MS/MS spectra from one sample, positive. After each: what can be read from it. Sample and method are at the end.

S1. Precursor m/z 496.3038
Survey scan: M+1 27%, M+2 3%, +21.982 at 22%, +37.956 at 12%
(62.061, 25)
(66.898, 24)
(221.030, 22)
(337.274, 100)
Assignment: Ion formula probably C23H47NO8P+. Another ion of the same compound would help confirm this. tR 0.6 min. CE 30.

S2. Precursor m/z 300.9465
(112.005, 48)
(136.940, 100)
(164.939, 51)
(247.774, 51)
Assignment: Reads as inorganic or metal-containing ion. The spectrum may be mixed. tR 0.8 min. CE 30.

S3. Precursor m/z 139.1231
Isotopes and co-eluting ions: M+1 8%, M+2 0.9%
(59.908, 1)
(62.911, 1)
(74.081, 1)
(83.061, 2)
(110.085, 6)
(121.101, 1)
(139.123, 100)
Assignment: The ion is C8H15N2+. tR 0.7 min. CE 30.
Peaks:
  m/z 83.061 C4H7N2+ (C4H8 lost)
  m/z 139.123 C8H15N2+ precursor
Possible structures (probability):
  C4mim, CCCCn1cc[n+](C)c1 as [M]+ (30%)
  N,3-diethyl-1H-pyrrol-2-amine, CCNc1[nH]ccc1CC as [M+H]+ (4%)
  other (66%)

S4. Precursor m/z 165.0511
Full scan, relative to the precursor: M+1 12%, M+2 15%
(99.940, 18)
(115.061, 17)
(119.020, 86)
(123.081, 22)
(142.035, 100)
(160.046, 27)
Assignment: Likely magnesium adduct ion: MgC6H9N2O2+. tR 0.7 min. CE 30.

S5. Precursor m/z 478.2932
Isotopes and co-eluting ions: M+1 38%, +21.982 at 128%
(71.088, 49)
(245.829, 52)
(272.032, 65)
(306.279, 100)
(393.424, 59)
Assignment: Ion formula probably C23H45NO7P+. Some main peaks are unassigned, so the spectrum may be mixed. tR 0.8 min. CE 30.

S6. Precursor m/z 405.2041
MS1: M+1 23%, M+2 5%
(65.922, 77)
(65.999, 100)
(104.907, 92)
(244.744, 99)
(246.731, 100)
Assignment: Ion formula probably C21H34KO5+. Another ion of the same compound would help confirm this. Some main peaks are unassigned, so the spectrum may be mixed. tR 0.8 min. CE 30.

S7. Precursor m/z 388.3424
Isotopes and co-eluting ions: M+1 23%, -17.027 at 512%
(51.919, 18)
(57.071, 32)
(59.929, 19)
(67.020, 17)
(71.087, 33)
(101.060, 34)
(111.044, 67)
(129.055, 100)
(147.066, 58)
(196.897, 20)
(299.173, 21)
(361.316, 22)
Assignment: [M+NH4]+ of C22H42O4, probably Di(2-ethylhexyl) adipate, CCCCC(CC)COC(=O)CCCCC(=O)OCC(CC)CCCC. Likely class: Fatty Acyls. tR 0.7 min. CE 30.
Peaks:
  m/z 57.071 C4H9+
  m/z 71.087 C5H11+
  m/z 101.060 C5H9O2+
  m/z 111.044 C6H7O2+
  m/z 129.055 C6H9O3+
  m/z 147.066 C6H11O4+
Possible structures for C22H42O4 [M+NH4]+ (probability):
  Di(2-ethylhexyl) adipate, CCCCC(CC)COC(=O)CCCCC(=O)OCC(CC)CCCC (89%)
  other (11%)

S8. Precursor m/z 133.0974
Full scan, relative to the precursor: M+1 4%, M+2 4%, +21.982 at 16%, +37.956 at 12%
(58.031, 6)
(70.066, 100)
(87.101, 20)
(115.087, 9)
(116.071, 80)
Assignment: [M+H]+ of C5H12N2O2, probably Ornithine, NCCCC(N)C(=O)O. Likely class: Carboxylic acids and derivatives. tR 0.8 min. CE 30.
Peaks:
  m/z 70.066 C4H8N+ (CH5NO2 lost)
  m/z 115.087 C5H11N2O+ (H2O lost)
  m/z 116.071 C5H10NO2+ (NH3 lost)
Possible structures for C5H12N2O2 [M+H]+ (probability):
  Ornithine, NCCCC(N)C(=O)O (82%)
  other (18%)

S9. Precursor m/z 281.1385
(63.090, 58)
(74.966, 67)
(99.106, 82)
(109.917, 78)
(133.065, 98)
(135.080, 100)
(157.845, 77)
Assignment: The ion is C15H21O5+. This scan alone may not settle the call. Some main peaks are unassigned, so the spectrum may be mixed. The spectrum may be mixed. tR 0.7 min. CE 30.

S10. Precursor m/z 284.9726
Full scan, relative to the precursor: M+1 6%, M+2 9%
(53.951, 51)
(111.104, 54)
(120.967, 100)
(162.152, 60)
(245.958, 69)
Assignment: Reads as inorganic or metal-containing ion. tR 0.8 min. CE 30.

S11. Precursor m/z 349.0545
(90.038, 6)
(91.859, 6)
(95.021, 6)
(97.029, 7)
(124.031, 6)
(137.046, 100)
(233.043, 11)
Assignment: [M+H]+ of C10H13N4O8P; probably Inosine-5'-monophosphate, O=c1nc[nH]c2c1ncn2C1OC(COP(=O)(O)O)C(O)C1O or a near isomer. The spectrum may be mixed. tR 0.6 min. CE 30.
Peaks:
  m/z 97.029 C5H5O2+
Possible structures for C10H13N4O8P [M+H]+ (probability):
  Inosine-5'-monophosphate, O=c1nc[nH]c2c1ncn2C1OC(COP(=O)(O)O)C(O)C1O (32%)
  Inosine 2'-phosphate, O=c1nc[nH]c2c1ncn2C1OC(CO)C(O)C1OP(=O)(O)O (3%)
  O=P(O)(O)OCC1OC(n2cnc3nc(O)ncc32)C(O)C1O (3%)
  other (62%)

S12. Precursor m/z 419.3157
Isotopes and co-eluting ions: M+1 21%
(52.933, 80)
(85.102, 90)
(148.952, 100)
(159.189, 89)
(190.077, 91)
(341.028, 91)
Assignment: Ion formula probably C26H43O4+. Some main peaks are unassigned, so the spectrum may be mixed. tR 0.8 min. CE 30.

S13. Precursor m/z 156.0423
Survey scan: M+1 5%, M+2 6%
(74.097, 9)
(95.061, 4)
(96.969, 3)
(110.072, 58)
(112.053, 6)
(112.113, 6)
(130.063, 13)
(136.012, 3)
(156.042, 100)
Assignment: Losses from the precursor: CO2 to 112.053. tR 0.7 min. CE 30.

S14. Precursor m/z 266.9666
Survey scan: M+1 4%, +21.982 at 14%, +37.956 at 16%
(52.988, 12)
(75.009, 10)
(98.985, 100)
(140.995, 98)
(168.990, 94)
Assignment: [M+H]+ of C3H8O10P2; best candidate, uncertain: 2,3-Bisphosphoglyceric acid, O=C(O)C(COP(=O)(O)O)OP(=O)(O)O. tR 0.6 min. CE 30.
Peaks:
  m/z 75.009 C2H3O3+ (CH6O7P2 lost)
  m/z 98.985 H4O4P+ (C3H5O6P lost)
  m/z 140.995 C2H6O5P+ (CH3O5P lost)
  m/z 168.990 C3H6O6P+ (H3PO4 lost)
Possible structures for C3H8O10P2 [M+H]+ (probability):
  2,3-Bisphosphoglyceric acid, O=C(O)C(COP(=O)(O)O)OP(=O)(O)O (65%)
  1,3-Bisphosphoglyceric acid, O=C(OP(=O)(O)O)C(O)COP(=O)(O)O (9%)
  (1,2-dihydroxy-3-oxo-3-phosphonooxypropyl)phosphonic acid, O=C(OP(=O)(O)O)C(O)C(O)P(=O)(O)O (3%)
  other (23%)

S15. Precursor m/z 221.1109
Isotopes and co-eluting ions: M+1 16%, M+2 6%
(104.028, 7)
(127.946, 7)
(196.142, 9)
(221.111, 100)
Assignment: Ion formula probably C12H17N2S+. This scan alone may not settle the call. tR 0.8 min. CE 30.

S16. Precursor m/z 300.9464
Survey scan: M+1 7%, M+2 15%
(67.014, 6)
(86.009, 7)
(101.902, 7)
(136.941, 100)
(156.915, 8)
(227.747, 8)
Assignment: Reads as inorganic or metal-containing ion. tR 0.6 min. CE 30.

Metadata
Species: Homo sapiens
MS platform: Thermo Q Exactive Orbitrap
Study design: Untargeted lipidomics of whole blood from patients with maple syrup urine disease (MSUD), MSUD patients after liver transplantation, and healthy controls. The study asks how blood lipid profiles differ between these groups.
Method: reversed-phase C18, positive mode
Clinical group: healthy control
Material: whole blood
Extract: methanol
Run details: sample source: Whole blood
Project: Untargeted lipidomics characterization of blood samples from patients with maple syrup urine disease (MSUD) in comparison to healthy controls
Accession: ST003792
